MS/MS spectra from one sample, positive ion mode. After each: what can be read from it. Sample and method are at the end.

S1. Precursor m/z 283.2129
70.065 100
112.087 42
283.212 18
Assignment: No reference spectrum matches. Ranked ion formulas (unconfirmed): C14H27N4O2+ (100% of fragment height). If right, neutral C14H26N4O2, [M+H]+. Small ions: 112.087 C5H10N3+, 70.065 C4H8N+. RT = 4.1 min

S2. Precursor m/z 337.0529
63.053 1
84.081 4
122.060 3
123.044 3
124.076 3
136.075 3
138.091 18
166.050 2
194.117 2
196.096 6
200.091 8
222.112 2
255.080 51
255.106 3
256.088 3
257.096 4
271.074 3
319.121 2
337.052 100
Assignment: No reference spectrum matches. No confident formula. Small ions: 136.075 C8H10NO+, 124.076 C7H10NO+, 123.044 C7H7O2+, 122.060 C7H8NO+, 84.081 C5H10N+. RT = 4.0 min

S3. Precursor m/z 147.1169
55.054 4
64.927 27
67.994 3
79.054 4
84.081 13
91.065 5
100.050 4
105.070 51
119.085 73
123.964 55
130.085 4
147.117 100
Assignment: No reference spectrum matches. No confident formula. Losses from the precursor: C2H4 to 119.085, C3H6 to 105.070. Small ions: 119.085 C9H11+, 105.070 C8H9+, 79.054 C6H7+, 55.054 C4H7+. RT = 4.0 min

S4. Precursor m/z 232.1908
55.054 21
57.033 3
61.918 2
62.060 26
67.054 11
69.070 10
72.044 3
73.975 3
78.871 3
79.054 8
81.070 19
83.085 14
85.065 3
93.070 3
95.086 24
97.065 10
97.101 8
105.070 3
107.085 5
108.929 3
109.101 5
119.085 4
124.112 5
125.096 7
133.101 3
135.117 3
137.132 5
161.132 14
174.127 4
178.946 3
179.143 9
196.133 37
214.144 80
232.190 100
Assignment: Ion formula probably C12H26NO3+. RT = 3.9 min

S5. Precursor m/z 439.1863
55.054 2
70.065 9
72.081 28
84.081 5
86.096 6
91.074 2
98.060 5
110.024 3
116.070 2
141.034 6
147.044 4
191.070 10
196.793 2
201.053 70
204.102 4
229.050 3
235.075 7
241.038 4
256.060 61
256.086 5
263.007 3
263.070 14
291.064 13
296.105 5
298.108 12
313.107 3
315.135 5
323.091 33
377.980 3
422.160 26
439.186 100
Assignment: C24H27N2O6+; most likely C24H26N2O6 as [M+H]+. No structure assigned. RT = 4.0 min

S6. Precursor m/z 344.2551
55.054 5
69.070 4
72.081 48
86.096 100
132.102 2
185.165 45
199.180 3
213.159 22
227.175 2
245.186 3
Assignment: [M+H]+ of C17H33N3O4; a weak lead is Val-Leu-Ile, CCC(C)C(NC(=O)C(CC(C)C)NC(=O)C(N)C(C)C)C(=O)O or something close to it. Class: Polypeptides. RT = 4.1 min.
Structure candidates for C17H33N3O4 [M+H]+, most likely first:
- Val-Ile-Ile, CCC(C)C(NC(=O)C(NC(=O)C(N)C(C)C)C(C)CC)C(=O)O, p=0.06
- Val-Ile-Leu, CCC(C)C(NC(=O)C(N)C(C)C)C(=O)NC(CC(C)C)C(=O)O, p=0.04
- Val-Leu-Ile, CCC(C)C(NC(=O)C(CC(C)C)NC(=O)C(N)C(C)C)C(=O)O, p=0.03
- something else, p=0.87

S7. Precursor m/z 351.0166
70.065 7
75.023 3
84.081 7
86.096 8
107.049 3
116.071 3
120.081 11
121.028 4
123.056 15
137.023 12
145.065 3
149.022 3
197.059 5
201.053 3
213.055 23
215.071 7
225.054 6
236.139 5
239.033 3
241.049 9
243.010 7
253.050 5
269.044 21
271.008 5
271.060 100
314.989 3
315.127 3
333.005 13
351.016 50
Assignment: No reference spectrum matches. No confident formula. Losses from the precursor: H2O to 333.005, SO3 to 271.060. Small ions: 123.056 C6H7N2O+, 120.081 C8H10N+, 86.096 C5H12N+, 84.081 C5H10N+, 70.065 C4H8N+. RT = 3.9 min

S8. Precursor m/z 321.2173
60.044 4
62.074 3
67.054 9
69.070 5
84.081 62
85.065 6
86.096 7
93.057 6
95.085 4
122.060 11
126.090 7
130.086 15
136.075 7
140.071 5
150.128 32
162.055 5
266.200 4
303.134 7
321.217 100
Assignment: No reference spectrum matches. Ranked ion formulas (unconfirmed): C18H29N2O3+ (83% of fragment height). If right, neutral C18H28N2O3, [M+H]+. Small ions: 150.128 C10H16N+, 136.075 C8H10NO+, 130.086 C6H12NO2+, 122.060 C7H8NO+, 86.096 C5H12N+, 85.065 C5H9O+, 84.081 C5H10N+, 67.054 C5H7+. RT = 4.0 min

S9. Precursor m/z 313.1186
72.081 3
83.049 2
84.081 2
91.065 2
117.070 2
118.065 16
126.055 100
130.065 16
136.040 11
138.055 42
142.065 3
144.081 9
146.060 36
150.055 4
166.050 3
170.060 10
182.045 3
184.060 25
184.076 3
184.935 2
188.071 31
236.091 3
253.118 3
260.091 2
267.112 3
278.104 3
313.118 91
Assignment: Tentatively Calipyridone C, Cc1cc(O)cc(=O)n1C(Cc1c[nH]c2ccccc12)C(=O)O (C17H16N2O4, [M+H]+). RT = 3.9 min.
Structure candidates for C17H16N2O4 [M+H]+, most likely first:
- Calipyridone C, Cc1cc(O)cc(=O)n1C(Cc1c[nH]c2ccccc12)C(=O)O, p=0.52
- something else, p=0.48

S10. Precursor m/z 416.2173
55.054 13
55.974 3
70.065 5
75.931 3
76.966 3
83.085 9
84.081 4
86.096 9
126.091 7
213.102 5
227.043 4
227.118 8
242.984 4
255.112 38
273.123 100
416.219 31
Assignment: Ion formula probably C22H30N3O5+. RT = 4.2 min

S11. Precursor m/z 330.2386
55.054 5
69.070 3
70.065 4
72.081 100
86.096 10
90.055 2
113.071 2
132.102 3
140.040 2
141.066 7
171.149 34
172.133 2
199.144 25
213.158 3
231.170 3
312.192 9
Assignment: C16H32N3O4+; most likely C16H31N3O4 as [M+H]+. No structure assigned. RT = 4.0 min.
Structure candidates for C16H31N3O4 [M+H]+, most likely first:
- Val-Val-Leu, CC(C)CC(NC(=O)C(NC(=O)C(N)C(C)C)C(C)C)C(=O)O, p=0.29
- Val-Val-Ile, CCC(C)C(NC(=O)C(NC(=O)C(N)C(C)C)C(C)C)C(=O)O, p=0.18
- something else, p=0.53

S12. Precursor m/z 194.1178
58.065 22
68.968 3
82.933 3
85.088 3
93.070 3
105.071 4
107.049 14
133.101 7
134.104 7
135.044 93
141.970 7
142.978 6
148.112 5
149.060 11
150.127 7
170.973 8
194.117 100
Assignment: Tentatively (4-carboxyphenyl)methyl-trimethylazanium, C[N+](C)(C)Cc1ccc(C(=O)O)cc1 (C11H16NO2, [M]+). RT = 4.0 min.
Structure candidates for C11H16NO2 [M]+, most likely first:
- (4-carboxyphenyl)methyl-trimethylazanium, C[N+](C)(C)Cc1ccc(C(=O)O)cc1, p=0.54
- (3-carboxyphenyl)methyl-trimethylazanium, C[N+](C)(C)Cc1cccc(C(=O)O)c1, p=0.06
- something else, p=0.40

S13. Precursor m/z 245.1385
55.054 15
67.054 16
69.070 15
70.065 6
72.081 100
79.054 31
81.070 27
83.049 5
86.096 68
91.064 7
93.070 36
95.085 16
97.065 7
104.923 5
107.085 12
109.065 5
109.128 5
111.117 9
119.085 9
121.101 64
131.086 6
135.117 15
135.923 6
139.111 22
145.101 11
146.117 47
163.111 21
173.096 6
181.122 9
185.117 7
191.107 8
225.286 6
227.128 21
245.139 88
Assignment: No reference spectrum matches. No confident formula. Losses from the precursor: H2O to 227.128. Small ions: 139.111 C9H15O+, 121.101 C9H13+, 95.085 C7H11+, 93.070 C7H9+, 86.096 C5H12N+, 81.070 C6H9+, 79.054 C6H7+, 72.081 C4H10N+. RT = 4.2 min

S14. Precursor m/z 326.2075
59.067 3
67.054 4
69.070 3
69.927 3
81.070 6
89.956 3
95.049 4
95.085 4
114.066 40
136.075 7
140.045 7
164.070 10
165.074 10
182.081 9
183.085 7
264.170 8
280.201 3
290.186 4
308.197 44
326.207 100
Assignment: Ion formula probably C16H28N3O4+. A better scan would help confirm this. RT = 4.2 min

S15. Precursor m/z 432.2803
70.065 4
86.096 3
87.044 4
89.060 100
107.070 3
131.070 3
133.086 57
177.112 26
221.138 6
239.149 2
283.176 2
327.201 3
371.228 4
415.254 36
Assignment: [M+NH4]+ of C18H38O10, probably Nonaethylene glycol, OCCOCCOCCOCCOCCOCCOCCOCCOCCO. Class: Organooxygen compounds. RT = 4.0 min.
Structure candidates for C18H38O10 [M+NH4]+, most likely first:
- Nonaethylene glycol, OCCOCCOCCOCCOCCOCCOCCOCCOCCO, p=0.87
- something else, p=0.13

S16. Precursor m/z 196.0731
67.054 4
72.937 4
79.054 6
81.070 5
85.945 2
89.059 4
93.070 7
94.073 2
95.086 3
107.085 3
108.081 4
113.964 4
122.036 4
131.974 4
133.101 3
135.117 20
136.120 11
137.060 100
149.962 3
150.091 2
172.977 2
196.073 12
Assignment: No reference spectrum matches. Ranked ion formulas (unconfirmed): C6H15NO4P+ (50% of fragment height). Small ions: 137.060 C8H9O2+, 93.070 C7H9+, 81.070 C6H9+, 79.054 C6H7+. RT = 4.1 min

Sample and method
Species: Mus musculus
Instrument: Q Exactive
Run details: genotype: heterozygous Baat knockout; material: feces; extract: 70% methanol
Dataset: BAAT knockout mouse metabolome
Keywords: Mouse, bile acid, BAAT
